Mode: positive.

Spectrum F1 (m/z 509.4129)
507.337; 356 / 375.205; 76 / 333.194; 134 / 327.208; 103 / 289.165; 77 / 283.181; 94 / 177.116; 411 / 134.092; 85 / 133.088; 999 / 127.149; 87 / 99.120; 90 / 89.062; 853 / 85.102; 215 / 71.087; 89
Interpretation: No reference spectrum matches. Formula: undetermined. Low-mass fragments fit 127.149 C9H19+, 85.102 C6H13+. Eluted at 7.3 min.

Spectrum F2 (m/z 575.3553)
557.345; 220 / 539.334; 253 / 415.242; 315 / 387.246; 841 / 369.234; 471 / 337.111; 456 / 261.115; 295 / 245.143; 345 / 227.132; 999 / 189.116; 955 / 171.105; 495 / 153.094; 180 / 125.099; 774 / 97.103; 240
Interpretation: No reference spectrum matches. Formula: undetermined. Neutral losses: H2O to 557.345, 2 H2O to 539.334. Eluted at 5.7 min.

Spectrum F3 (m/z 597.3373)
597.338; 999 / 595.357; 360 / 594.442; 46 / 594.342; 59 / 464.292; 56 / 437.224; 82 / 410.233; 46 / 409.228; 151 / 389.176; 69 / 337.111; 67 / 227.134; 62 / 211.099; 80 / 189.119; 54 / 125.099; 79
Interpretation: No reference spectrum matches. Formula: undetermined. Eluted at 5.8 min.

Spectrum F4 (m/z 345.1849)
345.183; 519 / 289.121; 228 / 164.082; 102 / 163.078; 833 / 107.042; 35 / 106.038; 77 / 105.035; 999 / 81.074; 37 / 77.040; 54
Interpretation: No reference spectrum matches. Formula: undetermined. Neutral losses: C4H8 to 289.121. Low-mass fragments fit 77.040 C6H5+. Eluted at 6.5 min.

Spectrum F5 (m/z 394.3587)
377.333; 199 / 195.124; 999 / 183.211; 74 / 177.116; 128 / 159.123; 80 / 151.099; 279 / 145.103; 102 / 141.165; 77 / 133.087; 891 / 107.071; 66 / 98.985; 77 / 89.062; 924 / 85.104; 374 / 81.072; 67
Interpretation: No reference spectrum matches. Formula: undetermined. Neutral losses: NH3 to 377.333. Low-mass fragments fit 107.071 C4H11O3+. Eluted at 7.5 min.

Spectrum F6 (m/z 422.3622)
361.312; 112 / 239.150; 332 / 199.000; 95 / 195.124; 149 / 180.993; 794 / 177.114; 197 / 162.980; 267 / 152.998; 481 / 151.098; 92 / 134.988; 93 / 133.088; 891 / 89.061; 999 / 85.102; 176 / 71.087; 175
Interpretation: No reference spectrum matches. Formula: undetermined. Low-mass fragments fit 85.102 C6H13+. Eluted at 7.6 min.

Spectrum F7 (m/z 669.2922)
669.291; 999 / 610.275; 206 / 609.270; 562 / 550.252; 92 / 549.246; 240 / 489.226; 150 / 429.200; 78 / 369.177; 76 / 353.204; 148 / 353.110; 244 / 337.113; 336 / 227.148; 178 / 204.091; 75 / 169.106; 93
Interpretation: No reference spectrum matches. Formula: undetermined. Neutral losses: C2H4O2 to 609.270, C6H12O6 to 489.226. Eluted at 5.3 min.

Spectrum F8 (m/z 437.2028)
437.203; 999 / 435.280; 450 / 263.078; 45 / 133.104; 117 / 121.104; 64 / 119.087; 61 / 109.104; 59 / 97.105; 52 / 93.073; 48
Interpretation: Ion formula probably C23H30N2NaO5+. Another ion of the same compound would help confirm this. Eluted at 5.8 min.

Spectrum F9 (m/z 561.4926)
561.492; 999 [C36H65O4+ precursor] / 559.386; 91 / 543.480; 108 [C36H63O3+ (loss of H2O)] / 463.382; 50 [C29H51O4+ (loss of C7H14)] / 449.366; 69 [C28H49O4+ (loss of C8H16)] / 433.404; 61 [C29H53O2+ (loss of C7H12O2)] / 419.391; 74 [C28H51O2+ (loss of C8H14O2)] / 405.375; 54 [C27H49O2+ (loss of C9H16O2)] / 321.281; 76 [C21H37O2+] / 307.266; 102 [C20H35O2+] / 293.250; 80 [C19H33O2+] / 123.118; 48 [C9H15+] / 109.102; 55 [C8H13+] / 95.087; 90 [C7H11+]
Interpretation: Ion formula probably C36H65O4+. Confidence 0.76. Eluted at 6.8 min.

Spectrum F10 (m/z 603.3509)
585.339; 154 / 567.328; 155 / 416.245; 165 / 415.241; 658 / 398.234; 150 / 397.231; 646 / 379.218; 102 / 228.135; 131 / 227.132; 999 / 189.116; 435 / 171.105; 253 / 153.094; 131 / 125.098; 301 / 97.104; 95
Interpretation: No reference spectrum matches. Formula: undetermined. Neutral losses: H2O to 585.339, 2 H2O to 567.328. Eluted at 5.8 min.

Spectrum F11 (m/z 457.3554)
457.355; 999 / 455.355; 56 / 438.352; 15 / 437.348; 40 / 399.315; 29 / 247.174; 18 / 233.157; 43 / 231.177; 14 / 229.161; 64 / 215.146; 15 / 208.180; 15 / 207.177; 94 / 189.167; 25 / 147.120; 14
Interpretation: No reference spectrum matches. Formula: undetermined. Neutral losses: HF to 437.348. Eluted at 7.6 min.

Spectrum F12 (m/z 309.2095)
293.211; 61 / 194.127; 153 / 193.124; 999 [C12H17O2+ (loss of C6H12O2)] / 179.110; 116 / 165.093; 293 / 151.113; 78 / 125.096; 76 [C8H13O+ (loss of C10H16O3)] / 123.045; 129 [C7H7O2+ (loss of C11H22O2)] / 121.068; 71 / 119.086; 70 [C9H11+ (loss of C9H18O4)] / 109.102; 99 [C8H13+] / 107.087; 85 [C8H11+] / 105.071; 63 [C8H9+] / 81.072; 59
Interpretation: Ion C18H29O4+, likely [M+H]+ of C18H28O4; structure open. Confidence 0.74. Eluted at 6.4 min.

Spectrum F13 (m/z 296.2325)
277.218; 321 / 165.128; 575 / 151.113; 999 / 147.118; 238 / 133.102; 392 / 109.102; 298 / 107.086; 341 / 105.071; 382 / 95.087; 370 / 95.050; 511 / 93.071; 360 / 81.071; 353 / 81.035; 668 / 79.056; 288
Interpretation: A weak lead: FA 18:3;O, C18H30O3, [M+H]+. The selected precursor is its M+1 isotope peak. Confidence 0.55. Eluted at 6.8 min.

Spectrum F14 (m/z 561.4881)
561.489; 999 [C36H65O4+ precursor] / 559.382; 80 / 544.482; 64 / 543.478; 129 [C36H63O3+ (loss of H2O)] / 463.380; 64 [C29H51O4+ (loss of C7H14)] / 449.362; 50 [C28H49O4+ (loss of C8H16)] / 419.389; 66 [C28H51O2+ (loss of C8H14O2)] / 405.373; 72 [C27H49O2+ (loss of C9H16O2)] / 321.278; 58 [C21H37O2+] / 307.263; 82 [C20H35O2+] / 293.248; 55 [C19H33O2+] / 133.085; 64 / 109.102; 53 [C8H13+] / 95.085; 68 [C7H11+]
Interpretation: Ion formula probably C36H65O4+. Confidence 0.76. Eluted at 6.9 min.

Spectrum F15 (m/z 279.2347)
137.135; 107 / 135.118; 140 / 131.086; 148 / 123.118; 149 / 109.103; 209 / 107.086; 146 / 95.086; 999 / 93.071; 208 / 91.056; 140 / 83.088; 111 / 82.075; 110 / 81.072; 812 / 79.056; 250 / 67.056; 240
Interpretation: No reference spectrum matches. Formula: undetermined. Low-mass fragments fit 135.118 C10H15+, 123.118 C9H15+, 107.086 C8H11+, 95.086 C7H11+, 93.071 C7H9+, 67.056 C5H7+. Eluted at 6.5 min.

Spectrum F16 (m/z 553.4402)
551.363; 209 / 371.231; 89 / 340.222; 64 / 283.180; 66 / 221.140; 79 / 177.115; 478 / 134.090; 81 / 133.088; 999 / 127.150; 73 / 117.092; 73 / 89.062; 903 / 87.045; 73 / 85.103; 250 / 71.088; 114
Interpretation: Ion formula probably C28H61N2O8+. Another ion of the same compound would help confirm this. Some main peaks are unassigned, so the spectrum may be mixed. Eluted at 7.3 min.

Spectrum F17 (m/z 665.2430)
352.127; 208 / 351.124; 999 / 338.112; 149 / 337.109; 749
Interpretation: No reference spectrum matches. Tentative formulas, best first: C32H41O15+, score 0.47. Eluted at 6.4 min.

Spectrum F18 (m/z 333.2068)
333.206; 77 [C20H29O4+ precursor] / 315.195; 50 [C20H27O3+ (loss of H2O)] / 215.025; 40 / 197.016; 31 / 150.064; 111 / 149.061; 999 [C9H9O2+ (loss of C11H20O2)] / 105.035; 265 / 89.061; 31
Interpretation: Ion formula probably C20H29O4+. The call may need more than this one scan. Confidence 0.73. Eluted at 6.6 min.
Ranked candidates for C20H28O4 [M+H]+: CC(C)(O)c1ccc2c(c1)C(O)CC1C(C)(C(=O)O)CCCC21C (9%); CC12CCC3C(C(C(=O)O)C=C4CC(O)CCC43C)C1CCC2=O (3%); other (88%)

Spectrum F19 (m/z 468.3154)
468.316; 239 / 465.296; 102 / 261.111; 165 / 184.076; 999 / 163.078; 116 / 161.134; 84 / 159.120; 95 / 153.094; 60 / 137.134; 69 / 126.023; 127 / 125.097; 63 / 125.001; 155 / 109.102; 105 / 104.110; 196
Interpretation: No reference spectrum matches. Formula: undetermined. Low-mass fragments fit 161.134 C12H17+, 125.097 C8H13O+, 109.102 C8H13+. Eluted at 6.0 min.

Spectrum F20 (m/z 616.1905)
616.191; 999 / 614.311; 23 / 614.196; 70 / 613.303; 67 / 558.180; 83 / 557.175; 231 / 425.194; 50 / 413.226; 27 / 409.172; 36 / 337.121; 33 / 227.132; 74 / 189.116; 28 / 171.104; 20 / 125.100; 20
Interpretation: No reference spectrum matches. Tentative formulas, best first: C26H34NO16+, score 0.17. Eluted at 5.7 min.

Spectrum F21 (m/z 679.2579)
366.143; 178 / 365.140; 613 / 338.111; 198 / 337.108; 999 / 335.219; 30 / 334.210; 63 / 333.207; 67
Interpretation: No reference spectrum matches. Tentative formulas, best first: C31H44NaO15+, score 0.15. Eluted at 6.6 min.

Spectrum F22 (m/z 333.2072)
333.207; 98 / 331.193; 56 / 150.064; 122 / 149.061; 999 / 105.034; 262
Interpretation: Ion formula probably C20H29O4+. The call may need more than this one scan. Some main peaks are unassigned, so the spectrum may be mixed. Eluted at 6.5 min.

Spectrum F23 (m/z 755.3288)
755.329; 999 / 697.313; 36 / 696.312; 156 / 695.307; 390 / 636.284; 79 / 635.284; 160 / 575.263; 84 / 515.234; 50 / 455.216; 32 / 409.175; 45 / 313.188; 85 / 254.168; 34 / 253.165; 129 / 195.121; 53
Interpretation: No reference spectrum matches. Formula: undetermined. Neutral losses: C2H4O2 to 695.307, C6H12O6 to 575.263. Eluted at 5.5 min.

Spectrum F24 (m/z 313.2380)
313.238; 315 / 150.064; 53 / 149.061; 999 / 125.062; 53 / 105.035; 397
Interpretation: Ion formula probably C18H33O4+. The call may need more than this one scan. Some main peaks are unassigned, so the spectrum may be mixed. Eluted at 6.6 min.

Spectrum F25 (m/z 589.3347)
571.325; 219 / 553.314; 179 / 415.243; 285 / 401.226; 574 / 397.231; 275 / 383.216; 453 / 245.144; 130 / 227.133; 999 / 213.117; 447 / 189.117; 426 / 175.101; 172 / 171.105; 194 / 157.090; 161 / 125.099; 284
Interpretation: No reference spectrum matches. Formula: undetermined. Neutral losses: H2O to 571.325, 2 H2O to 553.314. Eluted at 5.6 min.

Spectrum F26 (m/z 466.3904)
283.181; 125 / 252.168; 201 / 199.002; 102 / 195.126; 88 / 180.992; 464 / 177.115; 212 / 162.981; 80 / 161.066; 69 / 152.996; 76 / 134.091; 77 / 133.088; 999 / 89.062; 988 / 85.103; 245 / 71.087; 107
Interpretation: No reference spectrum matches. Formula: undetermined. Eluted at 7.5 min.

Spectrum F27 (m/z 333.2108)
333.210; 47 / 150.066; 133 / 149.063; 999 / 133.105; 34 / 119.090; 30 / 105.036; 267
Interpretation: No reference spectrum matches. Tentative formulas, best first: C17H33O4S+, score 0.14. Eluted at 5.5 min.

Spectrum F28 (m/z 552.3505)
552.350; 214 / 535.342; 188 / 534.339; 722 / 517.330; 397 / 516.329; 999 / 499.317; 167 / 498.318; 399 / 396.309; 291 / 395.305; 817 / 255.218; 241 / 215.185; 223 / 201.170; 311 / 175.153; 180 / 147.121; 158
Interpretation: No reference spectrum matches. Formula: undetermined. Neutral losses: H2O to 534.339, 2 H2O to 516.329, 3 H2O to 498.318. Eluted at 5.2 min.

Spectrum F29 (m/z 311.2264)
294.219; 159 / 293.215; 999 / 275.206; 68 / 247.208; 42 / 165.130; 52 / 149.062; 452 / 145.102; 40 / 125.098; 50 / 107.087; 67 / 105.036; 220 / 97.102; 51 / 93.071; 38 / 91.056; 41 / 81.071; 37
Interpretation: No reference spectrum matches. Formula: undetermined. Neutral losses: H2O to 293.215. Low-mass fragments fit 97.102 C7H13+. Eluted at 6.3 min.

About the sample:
Organism or sample type: Homo sapiens
Mass spectrometer: maXis
Preparation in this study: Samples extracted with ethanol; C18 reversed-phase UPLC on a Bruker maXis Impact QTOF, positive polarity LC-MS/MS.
Method: C18 RP-UPLC maXis Impact positive mode
Clinical group: healthy late preterm infant
Material: feces
